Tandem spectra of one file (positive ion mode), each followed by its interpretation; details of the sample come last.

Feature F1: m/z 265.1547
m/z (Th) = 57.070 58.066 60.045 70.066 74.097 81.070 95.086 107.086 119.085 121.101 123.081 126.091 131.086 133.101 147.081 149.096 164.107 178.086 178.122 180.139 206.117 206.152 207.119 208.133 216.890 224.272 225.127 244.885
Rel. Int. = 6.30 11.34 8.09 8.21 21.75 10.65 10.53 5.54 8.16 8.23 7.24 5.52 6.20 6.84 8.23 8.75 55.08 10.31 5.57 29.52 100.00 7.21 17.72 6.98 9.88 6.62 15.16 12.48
label = [C4H9+] [C3H8N+] [C2H6NO+] [C4H8N+ loss of C10H13NO3] [C4H12N+ loss of C10H9NO3] [C6H9+ loss of C8H12N2O3] [C7H11+ loss of C7H10N2O3] [C8H11+ loss of C6H10N2O3] [C9H11+ loss of C5H10N2O3] - [C8H11O+ loss of C6H10N2O2] [C7H12NO+ loss of C7H9NO2] - - [C10H11O+ loss of C4H10N2O2] [C10H13O+ loss of C4H8N2O2] [C10H14NO+ loss of C4H7NO2] [C10H12NO2+ loss of C4H9NO] [C11H16NO+ loss of C3H5NO2] [C11H18NO+ loss of C3H3NO2] [C12H16NO2+ loss of C2H5NO] - - [C12H18NO2+ loss of C2H3NO] - - - -
Assignment: Tentative composition C14H21N2O3+. This spectrum alone may not be enough to confirm it. (p = 0.58). RT = 0.9 min

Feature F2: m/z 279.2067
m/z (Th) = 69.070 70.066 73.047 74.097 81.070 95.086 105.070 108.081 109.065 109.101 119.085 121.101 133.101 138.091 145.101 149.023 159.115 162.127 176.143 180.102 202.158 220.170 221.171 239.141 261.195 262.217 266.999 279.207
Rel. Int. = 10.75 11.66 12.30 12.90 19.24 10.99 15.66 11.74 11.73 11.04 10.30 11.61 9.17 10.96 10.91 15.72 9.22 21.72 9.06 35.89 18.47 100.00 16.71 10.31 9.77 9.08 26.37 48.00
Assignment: Candidate ion formulas, none certain: C16H27N2O2+ (65% of fragment height). The first would be C16H26N2O2 as [M+H]+. Under C16H27N2O2+: peaks explained: 220.170 C14H22NO+, 202.158 C14H20N+, 180.102 C10H14NO2+, 176.143 C12H18N+, 162.127 C11H16N+, 138.091 C8H12NO+, 119.085 C9H11+, 109.101 C8H13+, 109.065 C7H9O+, 108.081 C7H10N+, 105.070 C8H9+, 95.086 C7H11+, 81.070 C6H9+, 74.097 C4H12N+, 70.066 C4H8N+, 69.070 C5H9+. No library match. RT = 0.9 min

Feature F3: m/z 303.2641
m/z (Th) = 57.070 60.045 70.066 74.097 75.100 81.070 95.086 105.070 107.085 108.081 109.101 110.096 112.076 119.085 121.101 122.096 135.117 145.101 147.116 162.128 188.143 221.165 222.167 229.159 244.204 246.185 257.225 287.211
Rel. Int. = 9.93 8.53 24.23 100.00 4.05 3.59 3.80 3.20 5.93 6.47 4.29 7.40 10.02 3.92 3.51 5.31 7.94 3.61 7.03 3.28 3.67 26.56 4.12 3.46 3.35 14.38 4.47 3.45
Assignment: No formula scored well. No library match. RT = 1.3 min

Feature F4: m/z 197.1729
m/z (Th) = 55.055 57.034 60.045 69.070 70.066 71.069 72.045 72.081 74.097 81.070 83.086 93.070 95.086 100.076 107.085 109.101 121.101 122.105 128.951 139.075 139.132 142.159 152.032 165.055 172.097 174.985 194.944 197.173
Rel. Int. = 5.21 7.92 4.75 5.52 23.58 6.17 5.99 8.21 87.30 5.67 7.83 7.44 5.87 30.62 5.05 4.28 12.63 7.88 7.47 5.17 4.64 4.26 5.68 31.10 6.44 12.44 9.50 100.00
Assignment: Composition C12H22NO+; not identified further. The selected precursor is its M+1 isotope peak. (p = 0.93). RT = 0.9 min

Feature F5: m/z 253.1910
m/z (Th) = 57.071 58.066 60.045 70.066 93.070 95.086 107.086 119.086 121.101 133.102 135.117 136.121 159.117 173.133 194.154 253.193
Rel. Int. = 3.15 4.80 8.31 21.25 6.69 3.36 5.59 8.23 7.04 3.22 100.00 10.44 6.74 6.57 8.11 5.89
label = - [C3H8N+ loss of C11H17NO2] [C2H6NO+ loss of C12H19NO] [C4H8N+ loss of C10H17NO2] [C7H9+ loss of C7H16N2O2] - [C8H11+ loss of C6H14N2O2] [C9H11+ loss of C5H14N2O2] - - - - - - [C12H20NO+ loss of C2H5NO] [C14H25N2O2+ (precursor)]
Assignment: Tentative composition C14H25N2O2+. (p = 0.53). RT = 1.1 min

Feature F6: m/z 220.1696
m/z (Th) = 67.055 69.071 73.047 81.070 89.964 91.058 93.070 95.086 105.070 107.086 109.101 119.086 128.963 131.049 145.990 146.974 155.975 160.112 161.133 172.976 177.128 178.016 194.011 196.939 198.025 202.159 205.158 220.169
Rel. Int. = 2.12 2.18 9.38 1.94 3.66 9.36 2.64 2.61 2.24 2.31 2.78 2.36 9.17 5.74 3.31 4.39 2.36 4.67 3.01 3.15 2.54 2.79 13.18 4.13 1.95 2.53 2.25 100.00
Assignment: Tentative composition C14H22NO+. RT = 0.6 min

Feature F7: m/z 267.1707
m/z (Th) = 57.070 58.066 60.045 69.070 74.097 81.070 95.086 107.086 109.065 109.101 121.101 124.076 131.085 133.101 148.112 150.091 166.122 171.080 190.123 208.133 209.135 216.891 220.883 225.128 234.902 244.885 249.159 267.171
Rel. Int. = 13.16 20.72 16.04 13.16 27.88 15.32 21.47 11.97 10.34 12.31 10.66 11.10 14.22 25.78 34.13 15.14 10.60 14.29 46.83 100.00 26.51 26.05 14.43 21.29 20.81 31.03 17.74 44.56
label = [C4H9+] [C3H8N+] [C2H6NO+] [C5H9+ loss of C9H14N2O3] [C4H12N+ loss of C10H11NO3] [C6H9+ loss of C8H14N2O3] [C7H11+ loss of C7H12N2O3] [C8H11+ loss of C6H12N2O3] [C7H9O+ loss of C7H14N2O2] [C8H13+ loss of C6H10N2O3] - [C7H10NO+ loss of C7H13NO2] - - [C10H14N+ loss of C4H9NO3] [C9H12NO+ loss of C5H11NO2] - - [C12H16NO+ loss of C2H7NO2] [C12H18NO2+ loss of C2H5NO] - - - - - - - [C14H23N2O3+ (precursor)]
Assignment: Tentative composition C14H23N2O3+. This ion alone may not settle the call. (p = 0.77). RT = 0.5 min

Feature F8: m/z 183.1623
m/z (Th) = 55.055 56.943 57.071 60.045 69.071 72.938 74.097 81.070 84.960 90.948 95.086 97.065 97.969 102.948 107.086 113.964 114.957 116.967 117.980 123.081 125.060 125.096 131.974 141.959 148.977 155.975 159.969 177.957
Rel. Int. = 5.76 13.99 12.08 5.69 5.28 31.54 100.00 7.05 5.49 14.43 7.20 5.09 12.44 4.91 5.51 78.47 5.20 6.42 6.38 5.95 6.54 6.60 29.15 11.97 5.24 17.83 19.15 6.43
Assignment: By mass alone: 125.096 C8H13O+. No formula scored well. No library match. RT = 0.6 min

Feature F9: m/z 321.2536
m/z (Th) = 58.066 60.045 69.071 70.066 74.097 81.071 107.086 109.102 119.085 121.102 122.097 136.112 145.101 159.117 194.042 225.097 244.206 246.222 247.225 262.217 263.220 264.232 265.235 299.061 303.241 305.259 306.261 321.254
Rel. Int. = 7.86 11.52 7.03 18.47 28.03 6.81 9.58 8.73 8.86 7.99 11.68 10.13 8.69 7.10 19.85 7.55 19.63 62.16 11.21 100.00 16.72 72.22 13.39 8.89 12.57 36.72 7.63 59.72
label = [C3H8N+] [C2H6NO+] [C5H9+] [C4H8N+] [C4H12N+] [C6H9+] [C8H11+] [C8H13+] [C9H11+] - [C8H12N+ loss of C11H21NO2] [C9H14N+ loss of C10H19NO2] - - - - [C17H26N+ loss of C2H7NO2] [C17H28N+ loss of C2H5NO2] - [C17H28NO+ loss of C2H5NO] - [C17H30NO+ loss of C2H3NO] - - - - - [C19H33N2O2+ (precursor)]
Assignment: Tentative composition C19H33N2O2+. (p = 0.65). RT = 1.2 min

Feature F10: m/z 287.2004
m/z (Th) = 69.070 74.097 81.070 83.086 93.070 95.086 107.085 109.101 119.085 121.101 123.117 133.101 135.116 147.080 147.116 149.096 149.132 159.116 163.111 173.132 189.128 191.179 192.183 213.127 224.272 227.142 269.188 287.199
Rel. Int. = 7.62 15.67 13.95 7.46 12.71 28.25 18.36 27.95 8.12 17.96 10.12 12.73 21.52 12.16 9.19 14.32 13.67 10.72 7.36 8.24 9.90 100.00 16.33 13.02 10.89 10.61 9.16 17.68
label = [C5H9+] - [C6H9+] [C6H11+] [C7H9+ loss of C12H18O2] [C7H11+ loss of C12H16O2] [C8H11+ loss of C11H16O2] [C8H13+ loss of C11H14O2] [C9H11+ loss of C10H16O2] - - - - [C10H11O+ loss of C9H16O] - [C10H13O+ loss of C9H14O] - - [C11H15O+ loss of C8H12O] - [C13H17O+ loss of C6H10O] [C14H23+ loss of C5H4O2] - [C15H17O+ loss of C4H10O] - [C16H19O+ loss of C3H8O] - [C19H27O2+ (precursor)]
Assignment: Tentative composition C19H27O2+. This spectrum alone may not be enough to confirm it. (p = 0.78). RT = 0.8 min

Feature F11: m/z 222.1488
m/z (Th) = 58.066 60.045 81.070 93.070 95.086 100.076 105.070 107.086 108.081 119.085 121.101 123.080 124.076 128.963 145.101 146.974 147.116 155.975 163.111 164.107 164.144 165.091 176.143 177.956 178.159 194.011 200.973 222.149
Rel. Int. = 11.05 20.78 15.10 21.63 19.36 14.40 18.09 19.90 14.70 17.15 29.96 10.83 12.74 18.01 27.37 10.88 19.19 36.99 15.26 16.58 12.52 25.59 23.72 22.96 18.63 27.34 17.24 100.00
label = [C3H8N+ loss of C10H12O2] [C2H6NO+ loss of C11H14O] [C6H9+ loss of C7H11NO2] [C7H9+ loss of C6H11NO2] [C7H11+ loss of C6H9NO2] [C5H10NO+ loss of C8H10O] [C8H9+ loss of C5H11NO2] [C8H11+ loss of C5H9NO2] [C7H10N+ loss of C6H10O2] [C9H11+ loss of C4H9NO2] - [C8H11O+ loss of C5H9NO] [C7H10NO+ loss of C6H10O] - - - - - [C11H15O+ loss of C2H5NO] [C10H14NO+ loss of C3H6O] [C11H18N+ loss of C2H2O2] [C10H13O2+ loss of C3H7N] [C12H18N+ loss of CH2O2] - [C12H20N+ loss of CO2] - - [C13H20NO2+ (precursor)]
Assignment: Tentative composition C13H20NO2+. This spectrum alone may not be enough to confirm it. (p = 0.76). RT = 1.3 min

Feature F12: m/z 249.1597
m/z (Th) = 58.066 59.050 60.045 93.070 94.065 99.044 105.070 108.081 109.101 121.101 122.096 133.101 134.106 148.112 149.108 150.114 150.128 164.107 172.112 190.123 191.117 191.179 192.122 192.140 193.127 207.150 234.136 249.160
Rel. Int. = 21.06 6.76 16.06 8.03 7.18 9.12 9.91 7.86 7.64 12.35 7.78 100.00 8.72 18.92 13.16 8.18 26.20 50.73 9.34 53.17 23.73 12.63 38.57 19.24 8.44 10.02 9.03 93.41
label = [C3H8N+ loss of C11H13NO2] [C3H7O+ loss of C11H14N2O] [C2H6NO+ loss of C12H15NO] [C7H9+ loss of C7H12N2O2] [C6H8N+ loss of C8H13NO2] [C5H7O2+ loss of C9H14N2] [C8H9+ loss of C6H12N2O2] [C7H10N+ loss of C7H11NO2] [C8H13+ loss of C6H8N2O2] - [C8H12N+ loss of C6H9NO2] - - [C10H14N+ loss of C4H7NO2] [C9H13N2+ loss of C5H8O2] - [C10H16N+ loss of C4H5NO2] [C10H14NO+ loss of C4H7NO] [C12H14N+ loss of C2H7NO2] [C12H16NO+ loss of C2H5NO] [C11H15N2O+ loss of C3H6O] - - - - [C12H19N2O+ loss of C2H2O] - [C14H21N2O2+ (precursor)]
Assignment: Tentative composition C14H21N2O2+. This ion alone may not settle the call. (p = 0.76). RT = 1.0 min

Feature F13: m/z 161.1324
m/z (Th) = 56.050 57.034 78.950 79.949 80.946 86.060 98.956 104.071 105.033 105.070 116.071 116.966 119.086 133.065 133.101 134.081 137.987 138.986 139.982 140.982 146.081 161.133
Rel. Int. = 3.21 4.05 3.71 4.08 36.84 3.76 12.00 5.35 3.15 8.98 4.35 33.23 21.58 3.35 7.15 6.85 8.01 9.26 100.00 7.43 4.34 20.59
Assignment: Tentative composition C12H17+. This ion alone may not settle the call. Much of the strong signal is not assigned to this ion. RT = 0.8 min

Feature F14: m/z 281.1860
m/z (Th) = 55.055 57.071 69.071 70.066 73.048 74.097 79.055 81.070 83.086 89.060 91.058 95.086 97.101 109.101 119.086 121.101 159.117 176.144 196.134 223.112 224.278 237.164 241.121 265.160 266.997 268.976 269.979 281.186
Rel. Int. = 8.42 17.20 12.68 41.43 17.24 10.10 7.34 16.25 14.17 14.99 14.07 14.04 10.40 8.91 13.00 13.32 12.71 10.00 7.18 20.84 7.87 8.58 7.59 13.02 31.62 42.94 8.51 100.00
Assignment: By mass alone: 119.086 C9H11+, 109.101 C8H13+, 97.101 C7H13+, 95.086 C7H11+, 89.060 C4H9O2+, 83.086 C6H11+, 81.070 C6H9+. No formula scored well. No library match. RT = 0.6 min

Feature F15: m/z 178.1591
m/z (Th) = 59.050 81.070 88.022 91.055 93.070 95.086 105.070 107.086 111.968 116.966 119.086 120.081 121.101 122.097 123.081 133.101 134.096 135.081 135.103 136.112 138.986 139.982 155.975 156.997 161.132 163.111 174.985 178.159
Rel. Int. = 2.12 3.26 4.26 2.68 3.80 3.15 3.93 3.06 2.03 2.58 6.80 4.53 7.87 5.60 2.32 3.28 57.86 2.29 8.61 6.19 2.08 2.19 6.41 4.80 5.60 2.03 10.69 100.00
label = - [C6H9+ loss of C6H11N] - [C7H7+ loss of C5H13N] [C7H9+ loss of C5H11N] [C7H11+ loss of C5H9N] [C8H9+ loss of C4H11N] [C8H11+ loss of C4H9N] - - [C9H11+ loss of C3H9N] [C8H10N+ loss of C4H10] - [C8H12N+ loss of C4H8] - - [C9H12N+ loss of C3H8] - - [C9H14N+ loss of C3H6] - - - - - - - [C12H20N+ (precursor)]
Assignment: Ion C12H20N+, likely [M+H]+ of C12H19N; structure open. (p = 0.83). RT = 0.6 min

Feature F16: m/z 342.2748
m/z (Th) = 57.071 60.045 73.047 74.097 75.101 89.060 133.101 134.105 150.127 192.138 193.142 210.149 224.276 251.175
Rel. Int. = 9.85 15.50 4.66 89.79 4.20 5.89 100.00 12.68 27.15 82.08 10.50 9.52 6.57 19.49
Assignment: By mass alone: 89.060 C4H9O2+. No formula scored well. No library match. RT = 1.4 min

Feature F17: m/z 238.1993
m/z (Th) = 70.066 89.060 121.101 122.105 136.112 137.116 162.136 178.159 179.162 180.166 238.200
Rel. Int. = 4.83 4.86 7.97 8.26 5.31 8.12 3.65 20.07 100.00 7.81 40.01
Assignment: Composition C14H25N2O+; not identified further. The selected precursor is its M+1 isotope peak. RT = 1.1 min

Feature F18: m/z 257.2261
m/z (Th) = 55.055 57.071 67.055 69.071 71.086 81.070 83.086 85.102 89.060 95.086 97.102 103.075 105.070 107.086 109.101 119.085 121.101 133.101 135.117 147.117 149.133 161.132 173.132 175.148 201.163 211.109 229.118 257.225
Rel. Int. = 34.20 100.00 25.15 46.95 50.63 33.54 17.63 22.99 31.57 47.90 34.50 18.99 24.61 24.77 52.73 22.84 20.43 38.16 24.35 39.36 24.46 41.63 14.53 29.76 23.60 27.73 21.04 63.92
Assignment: Neutral losses: C4H8 to 201.163. By mass alone: 119.085 C9H11+, 109.101 C8H13+, 107.086 C8H11+, 105.070 C8H9+, 97.102 C7H13+, 95.086 C7H11+, 85.102 C6H13+, 83.086 C6H11+, 81.070 C6H9+. No formula scored well. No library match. RT = 0.1 min

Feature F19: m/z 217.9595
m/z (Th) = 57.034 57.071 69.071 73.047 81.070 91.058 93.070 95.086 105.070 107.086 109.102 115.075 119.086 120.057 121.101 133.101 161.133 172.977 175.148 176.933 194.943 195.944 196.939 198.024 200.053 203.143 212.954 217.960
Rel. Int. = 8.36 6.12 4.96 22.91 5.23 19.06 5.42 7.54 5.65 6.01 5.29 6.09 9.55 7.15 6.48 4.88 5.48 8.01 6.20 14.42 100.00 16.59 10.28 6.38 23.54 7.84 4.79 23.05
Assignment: No formula scored well. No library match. RT = 0.6 min

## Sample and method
Source given for the study: environmental samples
Instrument: Q Exactive HF
Preparation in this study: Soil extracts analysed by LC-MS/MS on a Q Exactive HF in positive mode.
Setting: forest
Method: positive mode LC-MS/MS, Q Exactive HF
Material: forest soil
Dataset: Tuebingen Forest Soil Meta-Metabolome
MassIVE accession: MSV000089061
